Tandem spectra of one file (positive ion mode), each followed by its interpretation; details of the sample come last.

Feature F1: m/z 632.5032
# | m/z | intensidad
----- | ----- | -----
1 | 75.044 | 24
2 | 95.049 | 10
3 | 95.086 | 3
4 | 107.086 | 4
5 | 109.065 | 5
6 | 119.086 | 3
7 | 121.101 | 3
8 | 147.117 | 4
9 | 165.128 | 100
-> C42H66NO3+; most likely C42H62O3 as [M+NH4]+. No structure assigned. Class: Prenol lipids. A better scan would help confirm this. (p = 0.85). Observed at 11.8 min.
Peak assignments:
75.044: C3H7O2+
95.049: C6H7O+
107.086: C8H11+
109.065: C7H9O+
147.117: C11H15+
165.128: C11H17O+

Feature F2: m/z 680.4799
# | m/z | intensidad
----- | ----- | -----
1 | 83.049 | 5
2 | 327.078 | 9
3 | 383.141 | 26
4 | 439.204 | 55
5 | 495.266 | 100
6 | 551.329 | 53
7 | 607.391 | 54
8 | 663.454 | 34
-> [M+NH4]+ of C42H63O4P, probably Tris(2,4-di-tert-butylphenyl)phosphate, CC(C)(C)c1ccc(OP(=O)(Oc2ccc(C(C)(C)C)cc2C(C)(C)C)Oc2ccc(C(C)(C)C)cc2C(C)(C)C)c(C(C)(C)C)c1. Class: Organic phosphoric acids and derivatives. (p = 0.84). Observed at 11.8 min.
Candidates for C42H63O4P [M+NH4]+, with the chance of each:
Tris(2,4-di-tert-butylphenyl)phosphate, CC(C)(C)c1ccc(OP(=O)(Oc2ccc(C(C)(C)C)cc2C(C)(C)C)Oc2ccc(C(C)(C)C)cc2C(C)(C)C)c(C(C)(C)C)c1 (0.84)
other (0.16)
Peak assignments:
83.049: C5H7O+
327.078: C18H16O4P+
383.141: C22H24O4P+
439.204: C26H32O4P+
495.266: C30H40O4P+
551.329: C34H48O4P+
607.391: C38H56O4P+
663.454: C42H64O4P+

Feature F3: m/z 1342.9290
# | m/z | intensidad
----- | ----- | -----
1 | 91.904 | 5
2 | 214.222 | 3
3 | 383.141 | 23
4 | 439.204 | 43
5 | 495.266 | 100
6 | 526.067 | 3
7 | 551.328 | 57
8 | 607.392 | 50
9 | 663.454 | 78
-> Tentative composition C84H130NO8P2+. This ion alone may not settle the call. Some main peaks are unassigned, so the spectrum may be mixed. Observed at 11.8 min.

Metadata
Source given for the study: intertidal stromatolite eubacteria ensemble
Mass spectrometer: Q Exactive
Preparation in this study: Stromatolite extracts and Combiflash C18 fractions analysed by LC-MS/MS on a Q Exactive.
This injection: setting: intertidal pool
Data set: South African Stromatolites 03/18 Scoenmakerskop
